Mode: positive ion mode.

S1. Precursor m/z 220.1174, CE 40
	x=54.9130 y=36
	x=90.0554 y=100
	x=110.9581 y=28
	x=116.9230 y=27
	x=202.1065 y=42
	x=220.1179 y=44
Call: Likely pantothenic acid, CC(C)(CO)C(O)C(=O)NCCC(=O)O or a close isomer (C9H17NO5, [M+H]+). RT = 344 s

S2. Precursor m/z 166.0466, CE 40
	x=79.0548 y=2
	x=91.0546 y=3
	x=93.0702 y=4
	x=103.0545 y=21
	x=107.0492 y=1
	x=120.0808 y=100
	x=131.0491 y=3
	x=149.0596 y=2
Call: Unassigned. The spectrum may be mixed. RT = 405 s

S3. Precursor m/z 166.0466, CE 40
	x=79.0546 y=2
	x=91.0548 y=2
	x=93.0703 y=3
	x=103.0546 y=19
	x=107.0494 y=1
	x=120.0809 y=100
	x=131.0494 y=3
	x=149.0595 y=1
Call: No confident match or formula. The spectrum may be mixed. RT = 415 s

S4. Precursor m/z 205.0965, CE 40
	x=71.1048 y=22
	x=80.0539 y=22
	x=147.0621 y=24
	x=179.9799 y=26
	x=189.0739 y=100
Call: Ion formula C11H13N2O2+; adduct and structure open. A better scan would help confirm this. Some main peaks are unassigned, so the spectrum may be mixed. RT = 482 s

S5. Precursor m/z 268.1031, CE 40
	x=81.1035 y=11
	x=110.0713 y=32 C5H8N3+ (C5H6N2O4 lost)
	x=136.0618 y=100 C5H6N5+ (C5H8O4 lost)
	x=137.0584 y=94 C6H7N3O+•
	x=137.0664 y=42
	x=156.0767 y=27 C6H10N3O2+ (C4H4N2O2 lost)
	x=219.8903 y=28
	x=219.9154 y=25
	x=251.1470 y=16
Call: Tentatively Adenosine, Nc1ncnc2c1ncn2C1OC(CO)C(O)C1O or a related isomer (C10H13N5O4, [M+H]+). Estimated probability 0.66. RT = 348 s.
Chance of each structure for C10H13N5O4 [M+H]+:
  Adenosine, Nc1ncnc2c1ncn2C1OC(CO)C(O)C1O (33%)
  2-(hydroxymethyl)-5-(2-imino-1H-purin-9-yl)oxolane-3,4-diol, N=c1nc2c(c[nH]1)ncn2C1OC(CO)C(O)C1O (4%)
  none of these (63%)

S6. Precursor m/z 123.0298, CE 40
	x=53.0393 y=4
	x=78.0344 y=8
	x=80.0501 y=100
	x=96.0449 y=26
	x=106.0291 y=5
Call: Not annotated. RT = 276 s

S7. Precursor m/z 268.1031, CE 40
	x=113.0708 y=12 C5H9N2O+ (C5H5N3O3 lost)
	x=133.8434 y=9
	x=136.0616 y=100 C5H6N5+ (C5H8O4 lost)
	x=217.9144 y=54
	x=268.1033 y=22 C10H14N5O4+ (precursor)
Call: Ion formula probably C10H14N5O4+. Estimated probability 0.55. RT = 337 s.
Chance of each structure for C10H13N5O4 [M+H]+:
  2-(6-aminopurin-9-yl)-5-methoxyoxolane-3,4-diol, COC1OC(n2cnc3c(N)ncnc32)C(O)C1O (11%)
  2-(hydroxymethyl)-5-(2-imino-1H-purin-9-yl)oxolane-3,4-diol, N=c1nc2c(c[nH]1)ncn2C1OC(CO)C(O)C1O (4%)
  Adenosine, Nc1ncnc2c1ncn2C1OC(CO)C(O)C1O (3%)
  none of these (82%)

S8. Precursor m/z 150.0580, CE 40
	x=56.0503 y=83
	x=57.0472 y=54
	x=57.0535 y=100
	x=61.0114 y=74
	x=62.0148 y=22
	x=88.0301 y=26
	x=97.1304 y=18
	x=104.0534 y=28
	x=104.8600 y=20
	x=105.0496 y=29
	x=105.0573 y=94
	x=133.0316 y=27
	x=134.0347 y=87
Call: Ion formula C5H12NO2S+; adduct and structure open. Some main peaks are unassigned, so the spectrum may be mixed. RT = 476 s

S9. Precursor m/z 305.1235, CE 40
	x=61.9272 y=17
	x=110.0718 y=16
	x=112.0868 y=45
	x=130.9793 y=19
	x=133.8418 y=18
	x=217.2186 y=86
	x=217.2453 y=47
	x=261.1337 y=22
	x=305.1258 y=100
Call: Unassigned. RT = 339 s

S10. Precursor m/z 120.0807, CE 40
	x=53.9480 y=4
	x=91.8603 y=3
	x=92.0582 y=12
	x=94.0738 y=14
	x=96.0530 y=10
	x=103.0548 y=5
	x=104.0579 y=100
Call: Ion formula C8H10N+; adduct and structure open. Possibly formed in the source. Some main peaks are unassigned, so the spectrum may be mixed. RT = 399 s

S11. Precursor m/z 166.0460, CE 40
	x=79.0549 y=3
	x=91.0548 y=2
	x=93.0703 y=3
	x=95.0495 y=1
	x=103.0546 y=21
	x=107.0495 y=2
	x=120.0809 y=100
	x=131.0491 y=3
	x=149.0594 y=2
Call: Not annotated. The spectrum may be mixed. RT = 408 s

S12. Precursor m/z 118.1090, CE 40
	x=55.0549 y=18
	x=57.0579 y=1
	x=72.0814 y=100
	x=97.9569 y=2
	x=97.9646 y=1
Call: Not annotated. The spectrum may be mixed. RT = 528 s

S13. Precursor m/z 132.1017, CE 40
	x=86.0970 y=100 C5H12N+ (CH2O2 lost)
	x=102.0714 y=14
	x=111.0309 y=6
Call: Ion C6H14NO2+, likely [M+H]+ of C6H13NO2; structure open. Likely class: Carboxylic acids and derivatives. Estimated probability 0.77. RT = 424 s.
Chance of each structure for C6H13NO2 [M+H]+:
  Isoleucine, CCC(C)C(N)C(=O)O (27%)
  Leucine, CC(C)CC(N)C(=O)O (5%)
  none of these (68%)

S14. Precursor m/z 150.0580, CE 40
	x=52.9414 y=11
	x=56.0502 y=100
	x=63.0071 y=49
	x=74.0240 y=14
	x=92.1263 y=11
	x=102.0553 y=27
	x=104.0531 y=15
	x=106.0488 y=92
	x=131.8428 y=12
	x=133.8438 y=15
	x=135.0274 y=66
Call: [M+H]+ of C5H11NO2S, probably Methionine, CSCCC(N)C(=O)O. Some main peaks are unassigned, so the spectrum may be mixed. RT = 476 s

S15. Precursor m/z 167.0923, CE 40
	x=81.0454 y=77 C4H5N2+ (C3H6N2O lost)
	x=122.0709 y=17 C6H8N3+ (CH3NO lost)
	x=139.0977 y=39 C6H11N4+ (CO lost)
	x=155.0283 y=15
	x=167.0927 y=100 C7H11N4O+ (precursor)
Call: [M+H]+ of C7H10N4O; best candidate, uncertain: 4-amino-5-formamidomethyl-2-methylpyrimidine, Cc1ncc(CNC=O)c(N)n1. Likely class: Diazines. Estimated probability 0.65. RT = 267 s.
Chance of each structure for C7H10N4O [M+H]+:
  4-amino-5-formamidomethyl-2-methylpyrimidine, Cc1ncc(CNC=O)c(N)n1 (65%)
  none of these (35%)

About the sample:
Acquired on: Thermo Q Exactive Orbitrap
Material: DMEM with 10% fetal bovine serum
Run type: medium control
Run details: chromatography: HILIC; SeQuant ZIC-pHILIC 5um polymer, 150x2.1mm; group: DON
Data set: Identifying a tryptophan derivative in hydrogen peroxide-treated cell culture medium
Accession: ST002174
